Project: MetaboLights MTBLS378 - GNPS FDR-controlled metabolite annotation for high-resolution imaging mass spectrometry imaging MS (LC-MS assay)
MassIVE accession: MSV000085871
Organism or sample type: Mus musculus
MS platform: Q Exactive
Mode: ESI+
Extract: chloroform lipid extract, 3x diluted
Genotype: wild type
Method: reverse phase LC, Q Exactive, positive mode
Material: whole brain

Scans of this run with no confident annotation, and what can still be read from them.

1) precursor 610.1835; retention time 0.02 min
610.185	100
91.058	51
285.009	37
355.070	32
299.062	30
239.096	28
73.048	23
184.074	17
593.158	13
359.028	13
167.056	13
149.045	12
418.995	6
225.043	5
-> Reads as siloxane background ion.

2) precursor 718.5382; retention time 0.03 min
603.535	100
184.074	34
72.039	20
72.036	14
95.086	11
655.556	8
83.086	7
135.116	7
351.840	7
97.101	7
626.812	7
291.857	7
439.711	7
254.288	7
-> Composition C39H77NO8P+; not identified further.

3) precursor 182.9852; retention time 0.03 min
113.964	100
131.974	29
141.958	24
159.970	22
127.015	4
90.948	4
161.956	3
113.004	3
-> Reads as inorganic or metal-containing ion.

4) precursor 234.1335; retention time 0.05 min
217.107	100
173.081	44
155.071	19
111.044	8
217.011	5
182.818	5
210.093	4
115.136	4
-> [M+NH4]+ of C10H16O5; probably Lactone G (AA-DEG), O=C1CCCCC(=O)OCCOCCO1 or a near isomer.
Assigned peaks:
- 217.107 C10H17O5+ (NH3 lost)
- 173.081 C8H13O4+ (C2H7NO lost)
- 155.071 C8H11O3+ (C2H9NO2 lost)
- 111.044 C6H7O2+ (C4H13NO3 lost)
Chance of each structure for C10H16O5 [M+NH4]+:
- Lactone G (AA-DEG), O=C1CCCCC(=O)OCCOCCO1, p=0.42
- not listed, p=0.58

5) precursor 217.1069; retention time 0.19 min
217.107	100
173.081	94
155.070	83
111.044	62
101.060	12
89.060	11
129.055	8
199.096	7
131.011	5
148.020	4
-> Composition C10H17O5+; not identified further. This scan alone may not settle the call.
Assigned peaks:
- 217.107 precursor
- 173.081 C8H13O4+ (C2H4O lost)
- 155.070 C8H11O3+ (C2H6O2 lost)
- 129.055 C6H9O3+ (C4H8O2 lost)
- 111.044 C6H7O2+ (C4H10O3 lost)
- 101.060 C5H9O2+ (C5H8O3 lost)
- 89.060 C4H9O2+ (C6H8O3 lost)

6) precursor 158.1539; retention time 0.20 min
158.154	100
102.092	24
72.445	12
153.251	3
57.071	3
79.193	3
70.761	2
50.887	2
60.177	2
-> Likely formula C9H19NO ([M+H]+, ion C9H20NO+).
Assigned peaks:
- 158.154 precursor
- 102.092 C5H12NO+ (C4H8 lost)
- 57.071 C4H9+ (C5H11NO lost)

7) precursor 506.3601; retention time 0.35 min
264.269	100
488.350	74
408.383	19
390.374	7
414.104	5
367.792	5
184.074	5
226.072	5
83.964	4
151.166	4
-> Likely the lipid CerP 26:1;O2 (C26H52NO6P, [M+H]+).
Assigned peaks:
- 488.350 C26H51NO5P+ (H2O lost)
- 264.269 C18H34N+

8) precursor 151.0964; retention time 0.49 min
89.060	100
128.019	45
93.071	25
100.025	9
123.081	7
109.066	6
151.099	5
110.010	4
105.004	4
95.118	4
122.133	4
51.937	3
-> Tentatively Triethylene glycol, OCCOCCOCCO or a related isomer (C6H14O4, [M+H]+). Likely class: Organooxygen compounds.
Assigned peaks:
- 89.060 C4H9O2+ (C2H6O2 lost)
Chance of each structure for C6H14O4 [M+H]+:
- Triethylene glycol, OCCOCCOCCO, p=0.46
- not listed, p=0.54

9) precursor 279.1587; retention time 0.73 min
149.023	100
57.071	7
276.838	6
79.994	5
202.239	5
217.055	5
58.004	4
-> Tentatively Dibutyl phthalate, CCCCOC(=O)c1ccccc1C(=O)OCCCC or a related isomer (C16H22O4, [M+H]+). Likely class: Benzene and substituted derivatives.
Assigned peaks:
- 149.023 C8H5O3+ (C8H18O lost)
- 57.071 C4H9+
Chance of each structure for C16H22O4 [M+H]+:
- Dibutyl phthalate, CCCCOC(=O)c1ccccc1C(=O)OCCCC, p=0.53
- Diisobutyl phthalate, CC(C)COC(=O)c1ccccc1C(=O)OCC(C)C, p=0.14
- MEHP, CCCCC(CC)COC(=O)c1ccccc1C(=O)O, p=0.06
- Octyl hydrogen phthalate, CCCCCCCCOC(=O)c1ccccc1C(=O)O, p=0.03
- not listed, p=0.24

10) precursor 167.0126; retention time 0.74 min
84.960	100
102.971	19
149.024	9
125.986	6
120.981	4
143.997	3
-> Reads as inorganic or metal-containing ion. This scan alone may not settle the call.

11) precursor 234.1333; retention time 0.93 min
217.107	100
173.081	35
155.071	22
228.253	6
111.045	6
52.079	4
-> Composition C10H20NO5+; not identified further.

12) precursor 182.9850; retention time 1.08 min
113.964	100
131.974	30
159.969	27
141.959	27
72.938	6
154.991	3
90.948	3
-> Reads as inorganic or metal-containing ion.

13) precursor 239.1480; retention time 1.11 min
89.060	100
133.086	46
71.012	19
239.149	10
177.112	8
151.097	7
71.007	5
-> Likely pentaethylene glycol, OCCOCCOCCOCCOCCO (C10H22O6, [M+H]+). Likely class: Organooxygen compounds.
Assigned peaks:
- 239.149 precursor
- 177.112 C8H17O4+ (*CCOCCOCCOCCO)
- 151.097 C6H15O4+ (*OCCOCCOCCO)
- 133.086 C6H13O3+ (*CCOCCOCCO)
- 89.060 C4H9O2+ (*CCOCCO)
Chance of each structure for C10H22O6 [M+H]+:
- pentaethylene glycol, OCCOCCOCCOCCOCCO, p=0.78
- not listed, p=0.22

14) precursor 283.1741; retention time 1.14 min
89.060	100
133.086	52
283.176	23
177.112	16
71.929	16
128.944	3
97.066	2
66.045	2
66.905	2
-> Likely Hexaethylene glycol, OCCOCCOCCOCCOCCOCCO (C12H26O7, [M+H]+). Likely class: Organooxygen compounds.
Assigned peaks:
- 283.176 precursor
- 177.112 C8H17O4+ (*CCOCCOCCOCCO)
- 133.086 C6H13O3+ (*CCOCCOCCO)
- 89.060 C4H9O2+ (*CCOCCO)
Chance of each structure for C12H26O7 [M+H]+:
- Hexaethylene glycol, OCCOCCOCCOCCOCCOCCO, p=0.82
- not listed, p=0.18

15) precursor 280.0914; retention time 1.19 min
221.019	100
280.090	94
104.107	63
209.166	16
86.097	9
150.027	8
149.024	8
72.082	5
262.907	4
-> Formula candidates: C8H20NNaO6P+ (74% of fragment height). Precursor loses C3H9N to 221.019. Fragments with one fitting formula: 86.097 C5H12N+, 72.082 C4H10N+.

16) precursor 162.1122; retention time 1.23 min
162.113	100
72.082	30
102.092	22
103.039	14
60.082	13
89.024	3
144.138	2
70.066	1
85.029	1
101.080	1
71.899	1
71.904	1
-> Composition C7H16NO3+; not identified further. This scan alone may not settle the call.
Assigned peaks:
- 162.113 precursor
- 103.039 C4H7O3+ (C3H9N lost)
- 102.092 C5H12NO+ (C2H4O2 lost)
- 89.024 C3H5O3+ (C4H11N lost)
- 85.029 C4H5O2+ (C3H11NO lost)
- 72.082 C4H10N+ (C3H6O3 lost)
- 70.066 C4H8N+ (C3H8O3 lost)
- 60.082 C3H10N+ (C4H6O3 lost)

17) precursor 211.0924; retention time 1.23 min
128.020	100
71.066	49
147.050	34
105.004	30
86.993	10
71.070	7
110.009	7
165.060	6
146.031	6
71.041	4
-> Tentative composition C6H15N2O6+. Much of the strong signal is not assigned to this ion.

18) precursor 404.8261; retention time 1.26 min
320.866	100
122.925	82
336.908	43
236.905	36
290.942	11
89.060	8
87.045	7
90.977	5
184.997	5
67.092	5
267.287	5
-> Fragments with one fitting formula: 89.060 C4H9O2+, 87.045 C4H7O2+.

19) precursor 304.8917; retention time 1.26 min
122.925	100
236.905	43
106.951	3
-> Reads as inorganic or metal-containing ion.

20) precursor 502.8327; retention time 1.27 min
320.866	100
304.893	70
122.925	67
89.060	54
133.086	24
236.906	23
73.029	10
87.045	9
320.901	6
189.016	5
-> Reads as inorganic or metal-containing ion.

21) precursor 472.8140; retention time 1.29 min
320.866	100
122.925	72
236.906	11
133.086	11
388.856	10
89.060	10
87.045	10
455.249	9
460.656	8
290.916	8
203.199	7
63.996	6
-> Reads as inorganic or metal-containing ion.

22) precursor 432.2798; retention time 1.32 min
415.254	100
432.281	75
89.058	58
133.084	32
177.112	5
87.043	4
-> Likely Nonaethylene glycol, OCCOCCOCCOCCOCCOCCOCCOCCOCCO (C18H38O10, [M+NH4]+). This scan alone may not settle the call.
Assigned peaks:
- 432.281 precursor
- 415.254 C18H39O10+ (NH3 lost)
- 177.112 C8H17O4+ (*CCOCCOCCOCCO)
Chance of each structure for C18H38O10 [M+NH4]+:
- Nonaethylene glycol, OCCOCCOCCOCCOCCOCCOCCOCCOCCO, p=0.81
- not listed, p=0.19

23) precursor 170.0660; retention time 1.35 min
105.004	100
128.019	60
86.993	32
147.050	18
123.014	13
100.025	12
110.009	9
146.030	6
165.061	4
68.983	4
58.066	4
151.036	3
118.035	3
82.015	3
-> Likely magnesium adduct ion: MgC6H12NO3+.

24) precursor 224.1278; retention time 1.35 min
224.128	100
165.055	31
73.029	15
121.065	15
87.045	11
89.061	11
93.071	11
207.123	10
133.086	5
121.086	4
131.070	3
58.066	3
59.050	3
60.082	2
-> Tentative composition C12H18NO3+.
Assigned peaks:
- 224.128 precursor
- 165.055 C9H9O3+ (C3H9N lost)
- 131.070 C6H11O3+ (C6H7N lost)
- 121.086 C5H13O3+ (C7H5N lost)
- 121.065 C8H9O+ (C4H9NO2 lost)
- 93.071 C7H9+ (C5H9NO3 lost)
- 87.045 C4H7O2+ (C8H11NO lost)
- 73.029 C3H5O2+ (C9H13NO lost)
- 60.082 C3H10N+ (C9H8O3 lost)
- 59.050 C3H7O+ (C9H11NO2 lost)
- 58.066 C3H8N+ (C9H10O3 lost)

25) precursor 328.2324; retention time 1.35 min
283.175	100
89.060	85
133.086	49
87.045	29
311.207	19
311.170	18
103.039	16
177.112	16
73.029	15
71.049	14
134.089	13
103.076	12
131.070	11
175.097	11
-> Likely formula C14H30O7 ([M+NH4]+, ion C14H34NO7+). Likely class: Organooxygen compounds.
Assigned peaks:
- 311.207 C14H31O7+ (NH3 lost)
- 283.175 C12H27O7+ (C2H7N lost)
- 177.112 C8H17O4+ (C6H17NO3 lost)
- 175.097 C8H15O4+ (C6H19NO3 lost)
- 133.086 C6H13O3+ (C8H21NO4 lost)
- 131.070 C6H11O3+ (C8H23NO4 lost)
- 103.076 C5H11O2+
- 103.039 C4H7O3+
- 89.060 C4H9O2+
- 87.045 C4H7O2+
- 73.029 C3H5O2+
- 71.049 C4H7O+
Chance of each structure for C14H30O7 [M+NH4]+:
- CCOCCOCCOCCOCCOCCOCCO, p=0.38
- CCC(O)COCCOCCOCCOCCOCCO, p=0.04
- not listed, p=0.58

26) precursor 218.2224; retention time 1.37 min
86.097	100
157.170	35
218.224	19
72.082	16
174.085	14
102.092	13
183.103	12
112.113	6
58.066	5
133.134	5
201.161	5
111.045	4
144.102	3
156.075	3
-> Likely formula C11H27N3O ([M+H]+, ion C11H28N3O+). Likely class: Organonitrogen compounds.
Assigned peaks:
- 218.224 precursor
- 157.170 C9H21N2+ (C2H7NO lost)
- 133.134 C6H17N2O+ (C5H11N lost)
- 112.113 C7H14N+ (C4H14N2O lost)
- 102.092 C5H12NO+ (C6H16N2 lost)
- 86.097 C5H12N+ (C6H16N2O lost)
- 72.082 C4H10N+ (C7H18N2O lost)
- 58.066 C3H8N+ (C8H20N2O lost)

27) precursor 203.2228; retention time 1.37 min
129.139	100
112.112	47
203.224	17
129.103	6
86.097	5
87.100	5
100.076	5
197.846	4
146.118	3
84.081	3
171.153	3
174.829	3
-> Formula candidates: C10H27N4+ (41% of fragment height). Fragments with one fitting formula: 129.139 C7H17N2+, 86.097 C5H12N+.

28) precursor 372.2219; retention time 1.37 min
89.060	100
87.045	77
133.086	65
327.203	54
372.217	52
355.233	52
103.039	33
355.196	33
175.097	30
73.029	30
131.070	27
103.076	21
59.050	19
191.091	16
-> Formula candidates: C15H34NO9+ (77% of fragment height). If right, neutral C15H30O9, [M+NH4]+. Assuming C15H34NO9+: assigned ions: 327.203 C14H31O8+, 191.091 C8H15O5+, 175.097 C8H15O4+, 133.086 C6H13O3+, 131.070 C6H11O3+, 103.076 C5H11O2+, 103.039 C4H7O3+, 89.060 C4H9O2+, 87.045 C4H7O2+, 73.029 C3H5O2+, 59.050 C3H7O+. Precursor loses CH3NO to 327.203.

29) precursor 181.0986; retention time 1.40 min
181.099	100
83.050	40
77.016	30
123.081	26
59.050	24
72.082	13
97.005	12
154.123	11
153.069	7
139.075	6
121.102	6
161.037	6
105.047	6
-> Tentative composition C7H18O3P+.
